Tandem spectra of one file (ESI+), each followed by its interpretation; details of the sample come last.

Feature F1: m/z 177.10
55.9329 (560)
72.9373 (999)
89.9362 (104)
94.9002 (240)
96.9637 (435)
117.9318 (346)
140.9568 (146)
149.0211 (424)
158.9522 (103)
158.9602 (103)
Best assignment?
Likely inorganic or metal-containing ion. This scan alone may not settle the call. (p = 0.78). Elutes at 270 s.

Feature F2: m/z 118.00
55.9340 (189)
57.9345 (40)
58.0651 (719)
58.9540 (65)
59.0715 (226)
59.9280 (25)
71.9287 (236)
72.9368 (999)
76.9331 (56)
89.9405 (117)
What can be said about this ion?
Likely inorganic or metal-containing ion. (p = 0.80). Elutes at 270 s.

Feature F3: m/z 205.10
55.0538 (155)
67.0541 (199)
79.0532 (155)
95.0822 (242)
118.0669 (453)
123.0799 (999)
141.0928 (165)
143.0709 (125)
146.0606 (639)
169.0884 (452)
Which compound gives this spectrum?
Likely inorganic or metal-containing ion. This scan alone may not settle the call. (p = 0.78). Elutes at 270 s.

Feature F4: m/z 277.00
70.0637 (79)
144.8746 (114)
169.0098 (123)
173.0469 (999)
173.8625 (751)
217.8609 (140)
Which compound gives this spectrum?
Likely inorganic or metal-containing ion. This scan alone may not settle the call. (p = 0.78). Elutes at 270 s.

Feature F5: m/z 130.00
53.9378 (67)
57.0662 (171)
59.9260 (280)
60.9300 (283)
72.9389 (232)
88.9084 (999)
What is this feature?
Likely inorganic or metal-containing ion. (p = 0.80). Elutes at 270 s.

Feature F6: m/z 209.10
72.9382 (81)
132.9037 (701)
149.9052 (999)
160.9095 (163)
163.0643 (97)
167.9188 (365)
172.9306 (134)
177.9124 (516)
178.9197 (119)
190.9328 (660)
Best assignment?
Likely inorganic or metal-containing ion. (p = 0.80). Elutes at 271 s.

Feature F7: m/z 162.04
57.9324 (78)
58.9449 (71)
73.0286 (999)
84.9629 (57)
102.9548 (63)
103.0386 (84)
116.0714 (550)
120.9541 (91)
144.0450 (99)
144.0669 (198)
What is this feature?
No annotation. Elutes at 271 s.

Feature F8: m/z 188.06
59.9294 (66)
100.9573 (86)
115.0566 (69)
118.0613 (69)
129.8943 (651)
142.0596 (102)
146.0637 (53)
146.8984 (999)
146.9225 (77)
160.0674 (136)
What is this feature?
Likely inorganic or metal-containing ion. This scan alone may not settle the call. (p = 0.78). Elutes at 271 s.

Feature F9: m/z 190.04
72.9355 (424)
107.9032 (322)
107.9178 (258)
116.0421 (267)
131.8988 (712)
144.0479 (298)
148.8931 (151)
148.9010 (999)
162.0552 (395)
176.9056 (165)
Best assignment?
Likely inorganic or metal-containing ion. (p = 0.80). Elutes at 271 s.

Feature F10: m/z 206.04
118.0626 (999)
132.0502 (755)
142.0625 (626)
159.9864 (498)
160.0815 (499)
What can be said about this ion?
Likely inorganic or metal-containing ion. This scan alone may not settle the call. (p = 0.78). Elutes at 271 s.

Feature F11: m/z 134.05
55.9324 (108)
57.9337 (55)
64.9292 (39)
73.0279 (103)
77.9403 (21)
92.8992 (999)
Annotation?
Likely inorganic or metal-containing ion. (p = 0.80). Elutes at 272 s.

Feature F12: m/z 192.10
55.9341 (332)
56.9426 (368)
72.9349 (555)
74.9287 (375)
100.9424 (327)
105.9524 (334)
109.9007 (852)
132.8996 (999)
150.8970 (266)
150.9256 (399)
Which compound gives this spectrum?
Likely inorganic or metal-containing ion. This scan alone may not settle the call. (p = 0.78). Elutes at 272 s.

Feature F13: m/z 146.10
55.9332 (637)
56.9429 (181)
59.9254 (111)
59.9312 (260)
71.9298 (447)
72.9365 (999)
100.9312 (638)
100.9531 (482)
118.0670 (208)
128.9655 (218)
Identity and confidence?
Likely inorganic or metal-containing ion. (p = 0.80). Elutes at 272 s.

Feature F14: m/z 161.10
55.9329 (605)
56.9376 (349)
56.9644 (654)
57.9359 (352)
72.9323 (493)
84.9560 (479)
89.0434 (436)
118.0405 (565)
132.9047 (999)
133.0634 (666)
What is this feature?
Likely inorganic or metal-containing ion. This scan alone may not settle the call. (p = 0.78) The spectrum may be mixed. Elutes at 272 s.

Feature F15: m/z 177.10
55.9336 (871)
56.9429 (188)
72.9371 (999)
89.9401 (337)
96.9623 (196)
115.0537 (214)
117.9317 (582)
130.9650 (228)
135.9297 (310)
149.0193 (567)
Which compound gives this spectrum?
Likely inorganic or metal-containing ion. This scan alone may not settle the call. (p = 0.78). Elutes at 272 s.

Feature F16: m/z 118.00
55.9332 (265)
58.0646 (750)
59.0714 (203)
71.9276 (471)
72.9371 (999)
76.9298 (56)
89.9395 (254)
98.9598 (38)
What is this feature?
Likely inorganic or metal-containing ion. (p = 0.80). Elutes at 272 s.

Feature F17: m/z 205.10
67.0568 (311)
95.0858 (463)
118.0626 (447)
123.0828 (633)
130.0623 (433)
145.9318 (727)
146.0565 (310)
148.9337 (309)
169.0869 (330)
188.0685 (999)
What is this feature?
Likely inorganic or metal-containing ion. This scan alone may not settle the call. (p = 0.78). Elutes at 272 s.

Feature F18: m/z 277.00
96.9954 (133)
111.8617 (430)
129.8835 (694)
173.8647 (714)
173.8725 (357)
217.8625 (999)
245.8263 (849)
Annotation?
Likely inorganic or metal-containing ion. (p = 0.80). Elutes at 273 s.

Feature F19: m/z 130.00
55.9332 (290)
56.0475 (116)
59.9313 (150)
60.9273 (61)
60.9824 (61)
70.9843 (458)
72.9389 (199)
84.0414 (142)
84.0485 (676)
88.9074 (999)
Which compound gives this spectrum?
Likely inorganic or metal-containing ion. This scan alone may not settle the call. (p = 0.78). Elutes at 273 s.

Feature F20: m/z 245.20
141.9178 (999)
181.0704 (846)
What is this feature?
Likely inorganic or metal-containing ion. This scan alone may not settle the call. (p = 0.78). Elutes at 273 s.

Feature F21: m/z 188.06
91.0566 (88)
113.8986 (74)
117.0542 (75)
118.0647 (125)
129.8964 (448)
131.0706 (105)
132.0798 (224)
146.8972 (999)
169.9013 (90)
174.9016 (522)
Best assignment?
Likely inorganic or metal-containing ion. (p = 0.80). Elutes at 274 s.

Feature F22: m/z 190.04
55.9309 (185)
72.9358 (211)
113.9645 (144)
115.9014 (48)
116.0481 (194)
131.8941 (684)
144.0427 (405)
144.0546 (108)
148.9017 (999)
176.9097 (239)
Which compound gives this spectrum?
Likely inorganic or metal-containing ion. (p = 0.80). Elutes at 274 s.

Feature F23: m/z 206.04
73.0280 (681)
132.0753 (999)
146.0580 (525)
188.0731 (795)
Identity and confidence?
Likely inorganic or metal-containing ion. This scan alone may not settle the call. (p = 0.78). Elutes at 274 s.

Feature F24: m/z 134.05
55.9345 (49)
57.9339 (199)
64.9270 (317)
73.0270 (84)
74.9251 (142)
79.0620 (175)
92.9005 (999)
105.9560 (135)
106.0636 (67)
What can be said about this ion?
Likely inorganic or metal-containing ion. (p = 0.80). Elutes at 274 s.

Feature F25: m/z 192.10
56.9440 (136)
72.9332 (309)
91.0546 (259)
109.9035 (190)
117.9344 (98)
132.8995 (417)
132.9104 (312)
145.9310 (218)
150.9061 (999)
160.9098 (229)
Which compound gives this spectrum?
Likely inorganic or metal-containing ion. This scan alone may not settle the call. (p = 0.78). Elutes at 274 s.

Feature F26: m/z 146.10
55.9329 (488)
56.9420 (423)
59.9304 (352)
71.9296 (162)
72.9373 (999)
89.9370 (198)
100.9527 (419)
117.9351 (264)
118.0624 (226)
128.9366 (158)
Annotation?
Likely inorganic or metal-containing ion. (p = 0.80). Elutes at 274 s.

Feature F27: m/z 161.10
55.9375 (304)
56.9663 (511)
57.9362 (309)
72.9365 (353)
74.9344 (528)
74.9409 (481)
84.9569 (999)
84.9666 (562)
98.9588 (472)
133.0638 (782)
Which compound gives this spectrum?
Likely inorganic or metal-containing ion. This scan alone may not settle the call. (p = 0.78). Elutes at 275 s.

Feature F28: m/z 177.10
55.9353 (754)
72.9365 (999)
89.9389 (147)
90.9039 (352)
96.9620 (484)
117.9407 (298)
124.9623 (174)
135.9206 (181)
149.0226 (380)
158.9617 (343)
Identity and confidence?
Likely inorganic or metal-containing ion. (p = 0.80). Elutes at 275 s.

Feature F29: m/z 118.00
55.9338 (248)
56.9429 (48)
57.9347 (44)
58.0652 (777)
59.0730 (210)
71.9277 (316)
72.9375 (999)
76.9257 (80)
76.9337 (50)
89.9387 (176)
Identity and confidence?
Likely inorganic or metal-containing ion. (p = 0.80). Elutes at 275 s.

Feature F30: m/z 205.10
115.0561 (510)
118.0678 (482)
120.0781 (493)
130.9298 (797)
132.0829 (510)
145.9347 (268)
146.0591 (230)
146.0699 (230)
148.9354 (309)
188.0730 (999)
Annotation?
Likely inorganic or metal-containing ion. This scan alone may not settle the call. (p = 0.78). Elutes at 275 s.

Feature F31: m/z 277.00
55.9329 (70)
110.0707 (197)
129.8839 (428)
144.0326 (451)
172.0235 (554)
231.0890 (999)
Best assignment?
Likely inorganic or metal-containing ion. This scan alone may not settle the call. (p = 0.78). Elutes at 275 s.

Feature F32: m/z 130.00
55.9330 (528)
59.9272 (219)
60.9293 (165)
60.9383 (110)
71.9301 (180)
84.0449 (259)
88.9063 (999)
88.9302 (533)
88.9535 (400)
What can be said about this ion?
Likely inorganic or metal-containing ion. (p = 0.80). Elutes at 275 s.

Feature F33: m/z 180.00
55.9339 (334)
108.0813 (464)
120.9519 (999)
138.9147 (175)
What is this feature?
Likely inorganic or metal-containing ion. This scan alone may not settle the call. (p = 0.78). Elutes at 275 s.

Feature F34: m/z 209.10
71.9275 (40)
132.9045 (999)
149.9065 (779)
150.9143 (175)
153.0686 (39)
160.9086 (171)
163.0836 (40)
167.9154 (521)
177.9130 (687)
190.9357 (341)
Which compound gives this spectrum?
Likely inorganic or metal-containing ion. (p = 0.80). Elutes at 275 s.

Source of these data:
Organism: Mus musculus
MS platform: ABI Sciex 5600 TripleTOF
Genotype: wild type
Treatment: PCB126
Material: serum
Dataset: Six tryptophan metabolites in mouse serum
